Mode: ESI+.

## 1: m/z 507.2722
strong (>30%): 507.2720 [precursor]
weak (<5%): 213.1253 [C13H18NaO+] 359.1821
Assignment: Tentatively CCCc1ccc(C2OC(C(O)CO)C3OC(c4ccc(CCC)cc4)OC(CCC)C3O2)cc1 (C29H40O6, [M+Na]+). Observed at 2.0 min. Collision energy 30.
Ranked candidates for C29H40O6 [M+Na]+: CCCc1ccc(C2OC(C(O)CO)C3OC(c4ccc(CCC)cc4)OC(CCC)C3O2)cc1, p=0.54 | other, p=0.46

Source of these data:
Organism or sample type: Arabidopsis thaliana
Acquired on: Thermo Q Exactive HF hybrid Orbitrap
Material: plant tissue
Method: lipidomics, CSH C18, positive mode
Project: Arabidopsis Nit1 knockout metabolomics
Accession: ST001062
